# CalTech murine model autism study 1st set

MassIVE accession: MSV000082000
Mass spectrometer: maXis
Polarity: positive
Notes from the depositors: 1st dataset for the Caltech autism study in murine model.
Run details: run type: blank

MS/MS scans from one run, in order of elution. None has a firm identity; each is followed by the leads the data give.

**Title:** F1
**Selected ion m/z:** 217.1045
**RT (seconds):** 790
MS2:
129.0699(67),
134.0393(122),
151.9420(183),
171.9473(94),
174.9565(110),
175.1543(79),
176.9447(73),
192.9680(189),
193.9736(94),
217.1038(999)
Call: Likely inorganic or metal-containing ion. A better scan would help confirm this.

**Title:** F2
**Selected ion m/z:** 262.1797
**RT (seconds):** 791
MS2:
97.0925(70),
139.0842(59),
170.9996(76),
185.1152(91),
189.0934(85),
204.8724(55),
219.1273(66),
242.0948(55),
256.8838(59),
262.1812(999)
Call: Tentative composition C16H24NO2+. A better scan would help confirm this.

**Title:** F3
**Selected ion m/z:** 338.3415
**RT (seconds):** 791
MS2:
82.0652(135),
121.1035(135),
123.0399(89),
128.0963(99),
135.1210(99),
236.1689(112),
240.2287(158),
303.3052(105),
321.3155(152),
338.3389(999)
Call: Tentative composition C22H44NO+.

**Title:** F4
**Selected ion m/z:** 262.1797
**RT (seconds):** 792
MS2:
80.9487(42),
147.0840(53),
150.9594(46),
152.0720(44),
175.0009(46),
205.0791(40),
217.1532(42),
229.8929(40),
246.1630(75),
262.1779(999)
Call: Tentative composition C16H24NO2+.

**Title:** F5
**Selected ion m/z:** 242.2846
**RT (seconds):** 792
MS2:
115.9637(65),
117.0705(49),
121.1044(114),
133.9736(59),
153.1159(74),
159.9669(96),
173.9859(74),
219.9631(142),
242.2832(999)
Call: Tentative composition C16H36N+.

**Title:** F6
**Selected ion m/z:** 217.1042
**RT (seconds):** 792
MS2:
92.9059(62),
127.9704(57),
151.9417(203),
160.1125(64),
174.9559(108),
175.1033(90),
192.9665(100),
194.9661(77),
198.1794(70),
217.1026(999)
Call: Likely inorganic or metal-containing ion. A better scan would help confirm this.

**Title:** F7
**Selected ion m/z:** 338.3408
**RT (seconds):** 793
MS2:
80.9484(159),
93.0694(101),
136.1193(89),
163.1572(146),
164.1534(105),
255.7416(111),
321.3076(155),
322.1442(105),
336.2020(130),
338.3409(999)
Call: Tentative composition C22H44NO+.

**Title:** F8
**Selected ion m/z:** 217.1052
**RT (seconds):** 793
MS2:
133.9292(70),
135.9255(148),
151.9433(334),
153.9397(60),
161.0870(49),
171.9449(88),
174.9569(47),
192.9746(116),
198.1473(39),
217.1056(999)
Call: Likely inorganic or metal-containing ion.

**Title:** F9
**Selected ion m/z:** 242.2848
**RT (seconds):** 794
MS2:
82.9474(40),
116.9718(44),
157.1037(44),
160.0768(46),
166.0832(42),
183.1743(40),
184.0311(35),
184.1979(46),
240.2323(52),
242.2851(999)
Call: Tentative composition C16H36N+.

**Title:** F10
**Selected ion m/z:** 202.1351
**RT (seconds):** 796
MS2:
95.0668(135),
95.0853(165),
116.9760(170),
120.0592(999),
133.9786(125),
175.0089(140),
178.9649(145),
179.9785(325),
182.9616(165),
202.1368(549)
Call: Unknown.

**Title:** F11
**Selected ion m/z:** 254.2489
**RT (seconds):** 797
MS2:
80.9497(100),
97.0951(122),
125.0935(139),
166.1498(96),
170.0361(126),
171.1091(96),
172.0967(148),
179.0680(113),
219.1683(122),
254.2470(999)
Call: Composition C16H32NO+; not identified further. A better scan would help confirm this.

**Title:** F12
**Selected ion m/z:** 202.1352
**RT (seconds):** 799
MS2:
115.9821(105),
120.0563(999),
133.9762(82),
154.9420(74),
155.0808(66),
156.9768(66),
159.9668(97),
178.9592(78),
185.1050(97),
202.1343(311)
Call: Ranked ion formulas (unconfirmed): C11H21ClN+, score 0.09.

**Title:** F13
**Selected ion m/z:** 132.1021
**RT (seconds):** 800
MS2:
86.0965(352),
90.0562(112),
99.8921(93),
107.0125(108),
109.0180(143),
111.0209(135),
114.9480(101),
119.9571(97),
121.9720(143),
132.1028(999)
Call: Ion C6H14NO2+, likely [M+H]+ of C6H13NO2; structure open.

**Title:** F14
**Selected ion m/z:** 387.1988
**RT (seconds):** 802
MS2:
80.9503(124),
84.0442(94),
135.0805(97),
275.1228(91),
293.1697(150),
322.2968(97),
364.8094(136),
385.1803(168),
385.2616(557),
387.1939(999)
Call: No annotation.

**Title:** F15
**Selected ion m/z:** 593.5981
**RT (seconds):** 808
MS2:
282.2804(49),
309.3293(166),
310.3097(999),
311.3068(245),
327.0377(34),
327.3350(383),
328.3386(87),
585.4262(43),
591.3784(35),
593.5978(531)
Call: Ion C38H77N2O2+, likely [M+H]+ of C38H76N2O2; structure open. A better scan would help confirm this.
Fragment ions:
- 593.5978 C38H77N2O2+ precursor
- 327.3350 C20H43N2O+
- 311.3068 C19H39N2O+
- 310.3097 C20H40NO+
Ranked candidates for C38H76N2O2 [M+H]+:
- CCCCCCCCCCCCCCCCCC(=O)NCCNC(=O)CCCCCCCCCCCCCCCCC: 0.35
- CC(C)CCCCCCCCCCCCCCC(=O)NCCNC(=O)CCCCCCCCCCCCCCC(C)C: 0.07
- other: 0.58

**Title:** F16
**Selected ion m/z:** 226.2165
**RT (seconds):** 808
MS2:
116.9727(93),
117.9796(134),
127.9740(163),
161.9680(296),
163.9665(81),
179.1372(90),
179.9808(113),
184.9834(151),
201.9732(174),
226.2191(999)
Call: Not annotated.

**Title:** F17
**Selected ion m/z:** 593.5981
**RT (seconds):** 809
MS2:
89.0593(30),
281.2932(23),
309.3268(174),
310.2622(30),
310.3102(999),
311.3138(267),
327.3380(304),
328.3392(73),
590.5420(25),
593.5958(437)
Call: [M+H]+ of C38H76N2O2; probably CCCCCCCCCCCCCCCCCC(=O)NCCNC(=O)CCCCCCCCCCCCCCCCC or a near isomer.
Fragment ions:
- 593.5958 C38H77N2O2+ precursor
- 327.3380 C20H43N2O+
- 310.3102 C20H40NO+
- 309.3268 C20H41N2+
Ranked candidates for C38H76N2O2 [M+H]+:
- CCCCCCCCCCCCCCCCCC(=O)NCCNC(=O)CCCCCCCCCCCCCCCCC: 0.73
- other: 0.27

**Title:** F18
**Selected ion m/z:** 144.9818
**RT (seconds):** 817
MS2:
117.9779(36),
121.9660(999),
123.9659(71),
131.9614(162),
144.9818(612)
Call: Likely inorganic or metal-containing ion.

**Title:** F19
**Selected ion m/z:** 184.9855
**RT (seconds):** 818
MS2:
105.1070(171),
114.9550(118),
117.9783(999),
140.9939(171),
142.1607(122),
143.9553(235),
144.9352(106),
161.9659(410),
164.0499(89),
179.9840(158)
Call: Likely inorganic or metal-containing ion.

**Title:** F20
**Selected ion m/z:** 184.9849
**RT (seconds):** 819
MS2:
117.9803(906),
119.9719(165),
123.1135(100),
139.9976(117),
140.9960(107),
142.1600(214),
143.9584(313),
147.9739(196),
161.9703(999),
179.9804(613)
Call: Likely inorganic or metal-containing ion.

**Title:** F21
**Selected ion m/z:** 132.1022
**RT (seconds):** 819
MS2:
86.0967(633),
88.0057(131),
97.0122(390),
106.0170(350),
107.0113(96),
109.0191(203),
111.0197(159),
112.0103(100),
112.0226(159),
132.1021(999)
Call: Tentatively Leucine, CC(C)CC(N)C(=O)O or a related isomer (C6H13NO2, [M+H]+).

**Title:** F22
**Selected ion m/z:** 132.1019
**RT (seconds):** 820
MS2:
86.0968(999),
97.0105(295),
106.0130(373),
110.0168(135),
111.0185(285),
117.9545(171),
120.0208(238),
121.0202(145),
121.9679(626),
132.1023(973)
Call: Ion C6H14NO2+, likely [M+H]+ of C6H13NO2; structure open. Some main peaks are unassigned, so the spectrum may be mixed.

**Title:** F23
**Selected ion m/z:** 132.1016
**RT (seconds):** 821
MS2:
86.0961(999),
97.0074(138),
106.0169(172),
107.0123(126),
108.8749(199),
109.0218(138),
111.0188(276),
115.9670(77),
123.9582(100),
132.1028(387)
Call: Composition C6H14NO2+; not identified further. A better scan would help confirm this.

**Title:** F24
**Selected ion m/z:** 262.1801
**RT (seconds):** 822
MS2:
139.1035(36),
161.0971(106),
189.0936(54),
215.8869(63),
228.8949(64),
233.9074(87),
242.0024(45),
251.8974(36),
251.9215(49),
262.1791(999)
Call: Tentative composition C16H24NO2+.

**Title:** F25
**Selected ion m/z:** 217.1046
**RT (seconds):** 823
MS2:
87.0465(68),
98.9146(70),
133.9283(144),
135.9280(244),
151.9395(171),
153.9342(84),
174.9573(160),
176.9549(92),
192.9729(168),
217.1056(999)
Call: Likely inorganic or metal-containing ion. A better scan would help confirm this.

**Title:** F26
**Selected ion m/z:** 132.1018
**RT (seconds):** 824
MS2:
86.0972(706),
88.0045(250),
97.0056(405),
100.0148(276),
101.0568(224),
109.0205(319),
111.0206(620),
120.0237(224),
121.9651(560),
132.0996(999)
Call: Losses from the precursor: CH2O2 to 86.0972.

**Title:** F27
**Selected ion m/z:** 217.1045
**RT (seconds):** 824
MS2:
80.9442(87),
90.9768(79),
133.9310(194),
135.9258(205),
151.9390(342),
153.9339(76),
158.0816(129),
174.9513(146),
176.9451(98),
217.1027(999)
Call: Likely inorganic or metal-containing ion. A better scan would help confirm this.

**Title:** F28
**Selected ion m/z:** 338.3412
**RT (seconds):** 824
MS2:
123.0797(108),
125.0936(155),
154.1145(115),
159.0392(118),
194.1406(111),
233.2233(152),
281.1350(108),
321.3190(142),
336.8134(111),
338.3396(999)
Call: Tentative composition C22H44NO+. A better scan would help confirm this.

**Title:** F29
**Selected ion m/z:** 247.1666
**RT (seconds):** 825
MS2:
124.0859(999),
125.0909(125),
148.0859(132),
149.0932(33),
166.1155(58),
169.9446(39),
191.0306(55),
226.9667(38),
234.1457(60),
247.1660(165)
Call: Tentative composition C12H19N6+. A better scan would help confirm this.
Fragment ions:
- 247.1660 C12H19N6+ precursor
- 148.0859 C8H10N3+
- 124.0859 C6H10N3+

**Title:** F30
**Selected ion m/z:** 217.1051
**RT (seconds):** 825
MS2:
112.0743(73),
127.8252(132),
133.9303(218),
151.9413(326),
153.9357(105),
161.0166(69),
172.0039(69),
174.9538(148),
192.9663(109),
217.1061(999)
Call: Likely inorganic or metal-containing ion. A better scan would help confirm this.
